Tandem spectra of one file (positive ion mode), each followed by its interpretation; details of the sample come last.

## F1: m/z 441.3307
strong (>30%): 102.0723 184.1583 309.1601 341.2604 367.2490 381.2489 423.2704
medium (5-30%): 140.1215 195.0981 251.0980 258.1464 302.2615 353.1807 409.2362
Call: Tentative composition C24H45N2O5+. This scan alone may not settle the call. It comes off at 4.9 min.

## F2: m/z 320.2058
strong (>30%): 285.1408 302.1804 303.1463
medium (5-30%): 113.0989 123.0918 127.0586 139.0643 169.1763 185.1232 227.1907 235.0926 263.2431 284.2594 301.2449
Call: Ion formula C15H30NO6+; adduct and structure open. This scan alone may not settle the call. Some main peaks are unassigned, so the spectrum may be mixed. It comes off at 4.2 min.

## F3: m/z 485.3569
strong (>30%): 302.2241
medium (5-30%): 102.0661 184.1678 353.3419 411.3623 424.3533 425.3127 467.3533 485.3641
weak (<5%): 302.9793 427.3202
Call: Ion formula C26H49N2O6+; adduct and structure open. This scan alone may not settle the call. Some main peaks are unassigned, so the spectrum may be mixed. It comes off at 5.3 min.

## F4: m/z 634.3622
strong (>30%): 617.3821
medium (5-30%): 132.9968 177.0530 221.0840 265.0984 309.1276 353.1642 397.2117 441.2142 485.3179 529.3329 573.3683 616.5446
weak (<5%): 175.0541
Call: Ion formula C27H56NO15+; adduct and structure open. This scan alone may not settle the call. Some main peaks are unassigned, so the spectrum may be mixed. It comes off at 4.4 min.

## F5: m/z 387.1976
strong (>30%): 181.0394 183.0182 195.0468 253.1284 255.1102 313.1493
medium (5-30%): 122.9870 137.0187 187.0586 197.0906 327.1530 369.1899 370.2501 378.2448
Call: Tentative composition C17H32NaO8+. This scan alone may not settle the call. Some main peaks are unassigned, so the spectrum may be mixed. It comes off at 4.0 min.

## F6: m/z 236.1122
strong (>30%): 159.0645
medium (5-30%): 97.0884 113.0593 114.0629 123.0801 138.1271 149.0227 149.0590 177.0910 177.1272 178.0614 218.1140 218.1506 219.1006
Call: Tentative composition C9H18NO6+. Confidence 0.86. It comes off at 4.9 min.
Fragment ions: 113.0593: C6H9O2+ loss of C3H9NO4; 123.0801: C8H11O+ loss of CH7NO5; 159.0645: C7H11O4+ loss of C2H7NO2
Possible structures for C9H14O6 [M+NH4]+ (probability): 35% triacetin, CC(=O)OCC(COC(C)=O)OC(C)=O; 65% other

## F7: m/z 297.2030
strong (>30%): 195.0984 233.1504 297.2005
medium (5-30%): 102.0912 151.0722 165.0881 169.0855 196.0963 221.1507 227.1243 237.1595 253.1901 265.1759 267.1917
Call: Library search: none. Formula: undetermined. Losses from the precursor: CH2O to 267.1917. Fragments with one fitting formula: 102.0912 C5H12NO+. It comes off at 5.7 min.

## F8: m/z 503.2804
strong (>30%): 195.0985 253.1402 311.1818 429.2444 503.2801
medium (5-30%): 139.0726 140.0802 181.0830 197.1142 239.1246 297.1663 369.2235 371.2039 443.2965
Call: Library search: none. Formula: undetermined. It comes off at 4.9 min.

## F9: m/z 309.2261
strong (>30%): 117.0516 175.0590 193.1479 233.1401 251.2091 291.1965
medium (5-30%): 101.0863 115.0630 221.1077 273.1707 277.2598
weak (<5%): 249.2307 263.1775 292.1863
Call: Tentative composition C15H33O6+. This scan alone may not settle the call. Some main peaks are unassigned, so the spectrum may be mixed. It comes off at 4.8 min.

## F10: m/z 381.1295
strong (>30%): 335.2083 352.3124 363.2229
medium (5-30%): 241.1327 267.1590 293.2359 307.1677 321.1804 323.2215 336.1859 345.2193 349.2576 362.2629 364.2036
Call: Tentative composition C20H22NaO6+. This scan alone may not settle the call. Some main peaks are unassigned, so the spectrum may be mixed. It comes off at 5.6 min.

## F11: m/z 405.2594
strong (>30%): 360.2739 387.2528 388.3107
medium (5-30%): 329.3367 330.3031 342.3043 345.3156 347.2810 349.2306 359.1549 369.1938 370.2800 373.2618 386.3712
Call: Tentative composition C22H38NaO5+. Some main peaks are unassigned, so the spectrum may be mixed. It comes off at 5.1 min.

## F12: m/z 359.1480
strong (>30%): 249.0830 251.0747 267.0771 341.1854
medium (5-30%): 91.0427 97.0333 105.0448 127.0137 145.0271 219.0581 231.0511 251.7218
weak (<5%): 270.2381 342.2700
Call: Tentative composition C20H23O6+. Another ion of the same compound would help confirm this. Some main peaks are unassigned, so the spectrum may be mixed. It comes off at 5.3 min.

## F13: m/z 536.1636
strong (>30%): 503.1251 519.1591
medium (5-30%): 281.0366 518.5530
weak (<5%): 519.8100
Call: Likely siloxane background ion. This scan alone may not settle the call. Confidence 0.93. It comes off at 5.2 min.

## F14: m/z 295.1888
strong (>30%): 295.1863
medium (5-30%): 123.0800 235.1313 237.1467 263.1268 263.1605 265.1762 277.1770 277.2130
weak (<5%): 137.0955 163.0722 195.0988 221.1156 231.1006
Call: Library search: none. Formula: undetermined. Fragments with one fitting formula: 137.0955 C9H13O+, 123.0800 C8H11O+. It comes off at 5.7 min.

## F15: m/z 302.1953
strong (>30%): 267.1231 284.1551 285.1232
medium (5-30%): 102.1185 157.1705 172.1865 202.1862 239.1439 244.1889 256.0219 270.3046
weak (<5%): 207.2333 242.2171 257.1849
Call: Ion formula C15H28NO5+; adduct and structure open. This scan alone may not settle the call. Some main peaks are unassigned, so the spectrum may be mixed. It comes off at 4.7 min.

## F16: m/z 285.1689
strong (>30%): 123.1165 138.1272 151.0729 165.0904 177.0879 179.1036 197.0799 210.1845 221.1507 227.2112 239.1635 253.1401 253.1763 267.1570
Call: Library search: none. Formula: undetermined. Losses from the precursor: CH2O2 to 239.1635, C6H10O5 to 123.1165. Fragments with one fitting formula: 138.1272 C9H16N+, 123.1165 C9H15+. It comes off at 4.6 min.

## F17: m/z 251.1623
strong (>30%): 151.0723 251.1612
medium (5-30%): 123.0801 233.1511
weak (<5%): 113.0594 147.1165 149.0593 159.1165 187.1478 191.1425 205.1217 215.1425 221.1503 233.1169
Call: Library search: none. Formula: undetermined. Losses from the precursor: H2O to 233.1511. Fragments with one fitting formula: 123.0801 C8H11O+. It comes off at 5.0 min.

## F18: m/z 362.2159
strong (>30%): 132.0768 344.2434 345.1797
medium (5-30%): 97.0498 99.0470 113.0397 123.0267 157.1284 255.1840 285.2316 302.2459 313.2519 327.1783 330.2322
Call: Ion formula C17H32NO7+; adduct and structure open. This scan alone may not settle the call. It comes off at 5.6 min.

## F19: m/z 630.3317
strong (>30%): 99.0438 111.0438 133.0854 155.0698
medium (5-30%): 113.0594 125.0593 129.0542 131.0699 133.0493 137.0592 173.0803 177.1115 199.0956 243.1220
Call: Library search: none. Formula candidates: C27H52NO15+, score 0.88. If right, neutral C27H48O15, [M+NH4]+. Under C27H52NO15+: peaks explained: 243.1220 C12H19O5+, 199.0956 C10H15O4+, 177.1115 C8H17O4+, 173.0803 C8H13O4+, 155.0698 C8H11O3+, 137.0592 C8H9O2+, 133.0854 C6H13O3+, 133.0493 C5H9O4+, 131.0699 C6H11O3+, 129.0542 C6H9O3+, 125.0593 C7H9O2+, 113.0594 C6H9O2+, 111.0438 C6H7O2+, 99.0438 C5H7O2+. It comes off at 4.2 min.

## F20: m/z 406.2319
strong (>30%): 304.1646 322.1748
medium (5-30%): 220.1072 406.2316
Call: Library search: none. Formula candidates: C21H32N3O5+, score 0.88. If right, neutral C21H31N3O5, [M+H]+. Under C21H32N3O5+: peaks explained: 322.1748 C16H24N3O4+, 304.1646 C16H22N3O3+, 220.1072 C11H14N3O2+. It comes off at 5.0 min.

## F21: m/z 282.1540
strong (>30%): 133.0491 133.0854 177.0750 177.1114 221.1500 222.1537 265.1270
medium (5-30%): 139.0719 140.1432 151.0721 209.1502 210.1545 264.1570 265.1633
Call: Tentatively 1,3,6,9,12,15-hexaoxacycloheptadecan-2-one, O=C1OCCOCCOCCOCCOCCO1 (C11H20O7, [M+NH4]+). Confidence 0.66. It comes off at 4.1 min.
Fragment ions: 133.0491: C5H9O4+ loss of C6H15NO3; 133.0854: C6H13O3+ loss of C5H11NO4; 177.0750: C7H13O5+ loss of C4H11NO2; 177.1114: C8H17O4+ loss of C3H7NO3; 265.1270: C11H21O7+ loss of NH3
Possible structures for C11H20O7 [M+NH4]+ (probability): 66% 1,3,6,9,12,15-hexaoxacycloheptadecan-2-one, O=C1OCCOCCOCCOCCOCCO1; 3% 1,3,6,9,12,15-hexaoxacycloheptadecan-4-one, O=C1COCCOCCOCCOCCOCO1; 31% other

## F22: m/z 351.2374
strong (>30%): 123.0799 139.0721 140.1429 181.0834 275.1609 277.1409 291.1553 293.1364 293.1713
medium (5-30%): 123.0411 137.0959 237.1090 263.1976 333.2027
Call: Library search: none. Formula: undetermined. Fragments with one fitting formula: 140.1429 C9H18N+, 137.0959 C9H13O+, 123.0799 C8H11O+. It comes off at 5.6 min.

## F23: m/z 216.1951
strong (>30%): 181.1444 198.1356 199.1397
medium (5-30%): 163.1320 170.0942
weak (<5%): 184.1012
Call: Tentative composition C12H26NO2+. Some main peaks are unassigned, so the spectrum may be mixed. It comes off at 5.4 min.

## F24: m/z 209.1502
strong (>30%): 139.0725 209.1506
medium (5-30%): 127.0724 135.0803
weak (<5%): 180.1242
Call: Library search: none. Formula: undetermined. Fragments with one fitting formula: 135.0803 C9H11O+. It comes off at 4.3 min.

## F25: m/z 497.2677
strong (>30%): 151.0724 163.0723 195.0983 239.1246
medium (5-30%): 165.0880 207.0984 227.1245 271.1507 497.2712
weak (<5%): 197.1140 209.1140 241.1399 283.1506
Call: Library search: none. Formula candidates: C28H42NaO4S+, score 0.13. It comes off at 4.5 min.

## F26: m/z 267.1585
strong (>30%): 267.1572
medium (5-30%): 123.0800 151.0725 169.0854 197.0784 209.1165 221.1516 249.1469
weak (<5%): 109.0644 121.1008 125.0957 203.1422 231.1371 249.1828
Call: Likely formula C15H22O4 ([M+H]+, ion C15H23O4+). Confidence 0.87. It comes off at 5.3 min.
Fragment ions: 109.0644: C7H9O+ loss of C8H14O3; 121.1008: C9H13+ loss of C6H10O4; 123.0800: C8H11O+ loss of C7H12O3; 125.0957: C8H13O+ loss of C7H10O3; 169.0854: C9H13O3+ loss of C6H10O; 203.1422: C14H19O+ loss of CH2O2 + H2O; 209.1165: C12H17O3+ loss of C3H6O; 231.1371: C15H19O2+ loss of 2 H2O; 249.1469: C15H21O3+ loss of H2O; 267.1572: precursor

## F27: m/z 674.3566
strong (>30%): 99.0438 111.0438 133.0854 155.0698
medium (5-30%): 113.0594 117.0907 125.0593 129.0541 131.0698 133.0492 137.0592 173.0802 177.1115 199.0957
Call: Likely formula C29H52O16 ([M+NH4]+, ion C29H56NO16+). Confidence 0.86. It comes off at 4.2 min.
Fragment ions: 99.0438: C5H7O2+; 111.0438: C6H7O2+; 113.0594: C6H9O2+; 117.0907: C6H13O2+; 125.0593: C7H9O2+; 129.0541: C6H9O3+; 131.0698: C6H11O3+; 133.0492: C5H9O4+; 133.0854: C6H13O3+; 137.0592: C8H9O2+; 155.0698: C8H11O3+; 173.0802: C8H13O4+; 177.1115: C8H17O4+; 199.0957: C10H15O4+

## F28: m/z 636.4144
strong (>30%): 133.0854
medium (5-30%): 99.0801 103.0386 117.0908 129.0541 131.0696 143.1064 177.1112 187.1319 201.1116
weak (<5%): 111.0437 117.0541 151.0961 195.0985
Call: Tentative composition C28H62NO14+. Confidence 0.64. It comes off at 4.0 min.
Fragment ions: 99.0801: C6H11O+; 103.0386: C4H7O3+; 111.0437: C6H7O2+; 117.0541: C5H9O3+; 117.0908: C6H13O2+; 129.0541: C6H9O3+; 131.0696: C6H11O3+; 133.0854: C6H13O3+; 143.1064: C8H15O2+; 177.1112: C8H17O4+; 187.1319: C10H19O3+; 201.1116: C10H17O4+
Possible structures for C28H58O14 [M+NH4]+ (probability): 8% OCCOCCOCCOCCOCCOCCOCCCCOCCOCCOCCOCCOCCOCCO (in silico); 3% OCCOCCOCCOCCOCCOCCCCOCCOCCOCCOCCOCCOCCOCCO (in silico); 89% other

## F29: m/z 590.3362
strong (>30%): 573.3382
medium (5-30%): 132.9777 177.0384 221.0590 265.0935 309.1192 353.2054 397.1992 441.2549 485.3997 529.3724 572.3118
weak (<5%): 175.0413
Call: Ion formula C25H52NO14+; adduct and structure open. This scan alone may not settle the call. It comes off at 4.4 min.

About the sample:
Organism: Homo sapiens
Mass spectrometer: LTQ Orbitrap Velos
Time: 0 h
Treatment: icMERS-CoV infection
Method: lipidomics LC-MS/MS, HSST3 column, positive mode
Material: primary lung fibroblasts
Dataset: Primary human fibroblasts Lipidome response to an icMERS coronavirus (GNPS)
